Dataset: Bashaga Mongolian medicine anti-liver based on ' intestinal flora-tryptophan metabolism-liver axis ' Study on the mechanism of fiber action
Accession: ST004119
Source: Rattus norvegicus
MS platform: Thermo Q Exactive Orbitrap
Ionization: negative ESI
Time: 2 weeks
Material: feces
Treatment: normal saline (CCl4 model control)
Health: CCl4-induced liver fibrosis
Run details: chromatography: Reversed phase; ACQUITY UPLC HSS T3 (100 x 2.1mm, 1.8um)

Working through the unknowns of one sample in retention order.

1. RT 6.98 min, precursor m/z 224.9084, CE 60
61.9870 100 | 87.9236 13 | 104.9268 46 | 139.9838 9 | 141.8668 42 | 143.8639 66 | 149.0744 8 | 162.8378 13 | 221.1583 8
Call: Likely inorganic or metal-containing ion.

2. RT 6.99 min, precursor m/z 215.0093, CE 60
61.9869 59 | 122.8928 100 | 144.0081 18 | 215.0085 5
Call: Likely inorganic or metal-containing ion. The spectrum may be mixed.

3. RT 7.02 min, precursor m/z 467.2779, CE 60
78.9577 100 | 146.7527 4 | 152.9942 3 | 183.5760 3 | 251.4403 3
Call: Best ion formula, uncertain: C22H44O8P-. A better scan would help confirm this.

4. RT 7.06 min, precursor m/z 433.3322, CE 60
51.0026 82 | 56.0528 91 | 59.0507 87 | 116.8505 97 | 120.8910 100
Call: Best ion formula, uncertain: C27H45O4-. Some main peaks are unassigned, so the spectrum may be mixed.

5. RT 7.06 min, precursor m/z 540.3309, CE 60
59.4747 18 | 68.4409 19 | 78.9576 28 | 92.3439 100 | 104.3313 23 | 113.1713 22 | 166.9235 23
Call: Best ion formula, uncertain: C25H51NO9P-. A better scan would help confirm this. Some main peaks are unassigned, so the spectrum may be mixed.

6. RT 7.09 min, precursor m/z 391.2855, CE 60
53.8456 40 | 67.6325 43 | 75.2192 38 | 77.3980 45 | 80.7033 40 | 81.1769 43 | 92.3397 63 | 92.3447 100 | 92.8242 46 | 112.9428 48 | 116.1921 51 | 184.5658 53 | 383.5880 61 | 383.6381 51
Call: Best ion formula, uncertain: C24H39O4-. A better scan would help confirm this. Some main peaks are unassigned, so the spectrum may be mixed.

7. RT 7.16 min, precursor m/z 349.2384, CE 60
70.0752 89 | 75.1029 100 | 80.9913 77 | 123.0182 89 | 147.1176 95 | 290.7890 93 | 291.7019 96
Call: Best ion formula, uncertain: C21H33O4-. Some main peaks are unassigned, so the spectrum may be mixed.

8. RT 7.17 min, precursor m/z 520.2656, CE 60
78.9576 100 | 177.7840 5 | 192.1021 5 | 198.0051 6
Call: Best ion formula, uncertain: C22H44NNaO9P-. This ion alone may not settle the call.

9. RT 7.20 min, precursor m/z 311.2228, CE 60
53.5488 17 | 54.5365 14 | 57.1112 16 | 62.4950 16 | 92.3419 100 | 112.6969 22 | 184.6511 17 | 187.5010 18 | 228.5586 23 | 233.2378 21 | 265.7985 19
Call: Best ion formula, uncertain: C18H31O4-. A better scan would help confirm this. Some main peaks are unassigned, so the spectrum may be mixed.

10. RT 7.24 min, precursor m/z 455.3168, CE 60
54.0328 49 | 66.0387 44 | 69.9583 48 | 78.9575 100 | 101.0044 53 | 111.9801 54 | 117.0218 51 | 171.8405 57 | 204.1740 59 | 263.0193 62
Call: Best ion formula, uncertain: C29H43O4-. A better scan would help confirm this. Some main peaks are unassigned, so the spectrum may be mixed.

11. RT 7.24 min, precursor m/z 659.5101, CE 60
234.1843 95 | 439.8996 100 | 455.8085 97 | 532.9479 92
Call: Likely inorganic or metal-containing ion.

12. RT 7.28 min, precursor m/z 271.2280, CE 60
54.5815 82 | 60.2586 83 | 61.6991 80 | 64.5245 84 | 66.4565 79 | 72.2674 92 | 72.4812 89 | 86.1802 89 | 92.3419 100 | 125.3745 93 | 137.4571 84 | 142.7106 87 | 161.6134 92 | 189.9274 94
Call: Best ion formula, uncertain: C16H31O3-. A better scan would help confirm this. Some main peaks are unassigned, so the spectrum may be mixed.

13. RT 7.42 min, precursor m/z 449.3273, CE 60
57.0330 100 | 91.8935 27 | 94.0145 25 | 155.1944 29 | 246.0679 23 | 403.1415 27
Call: Best ion formula, uncertain: C27H45O5-. A better scan would help confirm this. Some main peaks are unassigned, so the spectrum may be mixed.

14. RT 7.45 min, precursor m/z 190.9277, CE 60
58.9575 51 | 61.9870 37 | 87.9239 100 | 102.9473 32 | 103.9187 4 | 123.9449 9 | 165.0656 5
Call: Likely inorganic or metal-containing ion.

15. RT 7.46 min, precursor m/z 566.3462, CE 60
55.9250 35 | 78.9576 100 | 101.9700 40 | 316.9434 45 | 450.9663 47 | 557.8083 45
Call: Best ion formula, uncertain: C27H53NO9P-. A better scan would help confirm this. Some main peaks are unassigned, so the spectrum may be mixed.

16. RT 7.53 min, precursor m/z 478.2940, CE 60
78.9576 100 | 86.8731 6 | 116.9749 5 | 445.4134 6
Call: Ion formula C23H45NO7P-; adduct and structure open. Some main peaks are unassigned, so the spectrum may be mixed.

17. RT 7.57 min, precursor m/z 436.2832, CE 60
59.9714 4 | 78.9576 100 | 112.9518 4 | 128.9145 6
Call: Best ion formula, uncertain: C21H43NO6P-.

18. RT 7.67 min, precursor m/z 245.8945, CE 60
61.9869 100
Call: Likely inorganic or metal-containing ion.

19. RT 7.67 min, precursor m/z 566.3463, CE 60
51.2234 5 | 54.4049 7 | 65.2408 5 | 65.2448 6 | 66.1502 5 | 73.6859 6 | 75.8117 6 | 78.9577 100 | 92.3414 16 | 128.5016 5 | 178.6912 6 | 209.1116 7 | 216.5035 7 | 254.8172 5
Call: Ion formula C27H53NO9P-; adduct and structure open.

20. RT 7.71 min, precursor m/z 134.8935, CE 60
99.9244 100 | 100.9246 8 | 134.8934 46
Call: Likely inorganic or metal-containing ion. A better scan would help confirm this.

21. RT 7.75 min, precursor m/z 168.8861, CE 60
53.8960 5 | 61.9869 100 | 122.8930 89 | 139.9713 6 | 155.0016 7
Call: Likely inorganic or metal-containing ion.

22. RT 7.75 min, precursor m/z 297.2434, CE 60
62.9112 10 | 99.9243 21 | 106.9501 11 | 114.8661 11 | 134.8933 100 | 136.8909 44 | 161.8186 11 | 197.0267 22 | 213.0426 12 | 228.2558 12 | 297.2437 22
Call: Best ion formula, uncertain: C18H33O3-. This ion alone may not settle the call. Some main peaks are unassigned, so the spectrum may be mixed.

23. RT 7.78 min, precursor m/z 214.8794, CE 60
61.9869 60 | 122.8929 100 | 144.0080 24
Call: Likely inorganic or metal-containing ion. A better scan would help confirm this.

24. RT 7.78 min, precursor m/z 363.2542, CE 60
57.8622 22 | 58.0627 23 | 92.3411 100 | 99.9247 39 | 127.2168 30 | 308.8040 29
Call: Best ion formula, uncertain: C22H35O4-. Some main peaks are unassigned, so the spectrum may be mixed.

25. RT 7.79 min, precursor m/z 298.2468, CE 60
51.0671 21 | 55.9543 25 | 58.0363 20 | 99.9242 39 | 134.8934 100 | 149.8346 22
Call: Likely inorganic or metal-containing ion. A better scan would help confirm this.

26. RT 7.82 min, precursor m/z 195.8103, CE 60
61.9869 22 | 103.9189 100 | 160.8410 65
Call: Likely inorganic or metal-containing ion. A better scan would help confirm this.

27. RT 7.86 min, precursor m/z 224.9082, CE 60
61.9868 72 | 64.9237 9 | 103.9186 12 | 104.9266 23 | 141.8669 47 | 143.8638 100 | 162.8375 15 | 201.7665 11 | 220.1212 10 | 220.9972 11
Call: Likely inorganic or metal-containing ion.

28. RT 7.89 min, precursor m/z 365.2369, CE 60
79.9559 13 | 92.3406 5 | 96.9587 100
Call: Ion formula C18H37O5S-; adduct and structure open.

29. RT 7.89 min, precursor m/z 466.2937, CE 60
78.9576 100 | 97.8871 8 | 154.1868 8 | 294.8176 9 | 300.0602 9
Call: Best ion formula, uncertain: C22H45NO7P-.
